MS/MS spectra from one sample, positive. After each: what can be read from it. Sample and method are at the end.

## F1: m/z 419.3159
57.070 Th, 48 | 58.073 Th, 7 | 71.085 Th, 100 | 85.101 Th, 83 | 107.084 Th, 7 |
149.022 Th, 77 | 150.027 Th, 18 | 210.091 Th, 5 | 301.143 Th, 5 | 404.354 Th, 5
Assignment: Tentative formulas, best first: C26H43O4+ (67% of fragment height). Top candidate: [M+H]+ of C26H42O4. Assuming C26H43O4+: peaks explained: 149.022 C8H5O3+, 85.101 C6H13+, 71.085 C5H11+, 57.070 C4H9+. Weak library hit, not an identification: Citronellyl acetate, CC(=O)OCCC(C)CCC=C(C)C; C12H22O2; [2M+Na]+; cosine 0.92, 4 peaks. Retention time: 10.1 min.

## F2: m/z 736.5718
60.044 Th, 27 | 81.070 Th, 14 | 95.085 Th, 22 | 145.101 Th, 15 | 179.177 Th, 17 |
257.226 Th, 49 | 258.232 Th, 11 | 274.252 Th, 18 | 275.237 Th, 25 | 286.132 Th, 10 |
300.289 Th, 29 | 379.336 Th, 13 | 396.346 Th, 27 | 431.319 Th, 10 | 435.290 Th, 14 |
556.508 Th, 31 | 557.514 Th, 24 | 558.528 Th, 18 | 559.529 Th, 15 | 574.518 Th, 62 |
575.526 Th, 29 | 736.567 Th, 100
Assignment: Probably HexCer 37:3;O3, C43H79NO9, as [M+H-H2O]+. (p = 0.75). Retention time: 10.1 min.
Peak formulas, by exact mass: 60.044 C2H6NO+; 81.070 C6H9+; 95.085 C7H11+; 145.101 C11H13+; 257.226 C19H29+; 274.252 C19H32N+; 275.237 C19H31O+; 300.289 C18H38NO2+; 379.336 C28H43+; 396.346 C24H46NO3+; 556.508 C37H66NO2+; 557.514 C34H69O5+; 559.529 C34H71O5+; 574.518 C37H68NO3+; 575.526 C34H71O6+; 736.567 C43H78NO8+ precursor

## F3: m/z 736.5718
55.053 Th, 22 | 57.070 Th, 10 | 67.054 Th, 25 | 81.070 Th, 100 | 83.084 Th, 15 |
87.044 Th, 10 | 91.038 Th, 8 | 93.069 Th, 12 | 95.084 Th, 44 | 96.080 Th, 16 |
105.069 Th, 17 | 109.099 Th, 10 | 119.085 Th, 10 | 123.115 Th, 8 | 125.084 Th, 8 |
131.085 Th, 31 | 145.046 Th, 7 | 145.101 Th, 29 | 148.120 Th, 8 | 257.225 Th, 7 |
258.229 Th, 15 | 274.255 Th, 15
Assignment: Best ion formula, uncertain: C43H78NO8+. (p = 0.57). Retention time: 10.1 min.
Peak formulas, by exact mass: 55.053 C4H7+; 57.070 C4H9+; 67.054 C5H7+; 81.070 C6H9+; 87.044 C4H7O2+; 91.038 C3H7O3+; 119.085 C9H11+; 131.085 C10H11+; 145.101 C11H13+; 257.225 C19H29+

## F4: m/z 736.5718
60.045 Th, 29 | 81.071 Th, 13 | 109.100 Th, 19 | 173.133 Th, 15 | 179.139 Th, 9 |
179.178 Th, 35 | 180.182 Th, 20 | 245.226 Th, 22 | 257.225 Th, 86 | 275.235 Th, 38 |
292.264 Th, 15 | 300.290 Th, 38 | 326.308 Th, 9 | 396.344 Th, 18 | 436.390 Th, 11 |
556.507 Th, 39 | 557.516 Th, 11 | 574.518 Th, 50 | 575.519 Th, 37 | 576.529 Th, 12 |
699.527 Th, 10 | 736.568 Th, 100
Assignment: A weak lead: HexCer 37:4;O2, C43H77NO8, [M+H]+. (p = 0.57). Retention time: 10.1 min.
Peak formulas, by exact mass: 60.045 C2H6NO+; 173.133 C13H17+; 179.178 C13H23+; 245.226 C18H29+; 257.225 C19H29+; 292.264 C19H34NO+; 300.290 C18H38NO2+; 556.507 C37H66NO2+; 574.518 C37H68NO3+; 575.519 C41H67O+; 576.529 C41H68O+•; 736.568 C43H78NO8+ precursor

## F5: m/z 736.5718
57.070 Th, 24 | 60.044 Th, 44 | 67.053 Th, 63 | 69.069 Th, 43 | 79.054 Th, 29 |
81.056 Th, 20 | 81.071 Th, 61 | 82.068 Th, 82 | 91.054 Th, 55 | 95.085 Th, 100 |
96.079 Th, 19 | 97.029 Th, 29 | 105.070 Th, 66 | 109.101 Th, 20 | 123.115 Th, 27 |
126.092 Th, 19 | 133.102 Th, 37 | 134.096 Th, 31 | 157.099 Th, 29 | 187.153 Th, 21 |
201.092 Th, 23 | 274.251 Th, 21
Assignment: Probably HexCer 37:3;O3, C43H79NO9, as [M+H-H2O]+. This scan alone may not settle the call. (p = 0.73). Retention time: 10.1 min.
Peak formulas, by exact mass: 57.070 C4H9+; 60.044 C2H6NO+; 67.053 C5H7+; 69.069 C5H9+; 79.054 C6H7+; 81.071 C6H9+; 91.054 C7H7+; 95.085 C7H11+; 97.029 C5H5O2+; 105.070 C8H9+; 109.101 C8H13+; 126.092 C7H12NO+; 133.102 C10H13+; 134.096 C9H12N+; 274.251 C19H32N+

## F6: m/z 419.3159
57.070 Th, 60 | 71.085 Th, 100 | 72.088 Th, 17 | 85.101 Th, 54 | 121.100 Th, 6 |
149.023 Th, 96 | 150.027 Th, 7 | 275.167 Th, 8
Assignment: Tentative formulas, best first: C26H43O4+ (65% of fragment height). Top candidate: [M+H]+ of C26H42O4. Assuming C26H43O4+: assigned ions: 149.023 C8H5O3+, 85.101 C6H13+, 71.085 C5H11+, 57.070 C4H9+. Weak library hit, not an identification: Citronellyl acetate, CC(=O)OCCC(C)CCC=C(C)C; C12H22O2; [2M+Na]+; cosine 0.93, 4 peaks. Retention time: 10.1 min.

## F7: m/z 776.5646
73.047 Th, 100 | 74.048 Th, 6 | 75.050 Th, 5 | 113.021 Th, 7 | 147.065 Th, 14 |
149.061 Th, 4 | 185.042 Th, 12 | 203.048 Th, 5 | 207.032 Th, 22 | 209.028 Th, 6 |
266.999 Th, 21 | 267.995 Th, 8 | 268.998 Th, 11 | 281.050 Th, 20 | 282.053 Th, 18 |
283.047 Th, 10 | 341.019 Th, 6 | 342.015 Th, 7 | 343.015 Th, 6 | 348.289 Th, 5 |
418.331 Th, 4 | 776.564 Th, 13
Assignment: Likely siloxane background ion. (p = 0.95). Retention time: 10.1 min.

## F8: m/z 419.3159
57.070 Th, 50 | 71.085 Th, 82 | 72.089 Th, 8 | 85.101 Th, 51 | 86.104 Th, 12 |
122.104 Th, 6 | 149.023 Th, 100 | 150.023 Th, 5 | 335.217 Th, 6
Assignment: Tentative formulas, best first: C26H43O4+ (68% of fragment height). Top candidate: [M+H]+ of C26H42O4. Assuming C26H43O4+: fragment formulas: 149.023 C8H5O3+, 85.101 C6H13+, 71.085 C5H11+, 57.070 C4H9+. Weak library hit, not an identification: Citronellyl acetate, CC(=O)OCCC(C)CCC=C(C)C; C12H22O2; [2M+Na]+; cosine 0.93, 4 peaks. Retention time: 10.1 min.

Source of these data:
Organism or sample type: Tunicata
Instrument: 6545 Q-TOF LC/MS
Preparation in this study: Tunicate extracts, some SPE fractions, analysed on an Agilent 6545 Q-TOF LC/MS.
Method: Agilent 6545 Q-TOF LC/MS
Material: tunicate
Dataset: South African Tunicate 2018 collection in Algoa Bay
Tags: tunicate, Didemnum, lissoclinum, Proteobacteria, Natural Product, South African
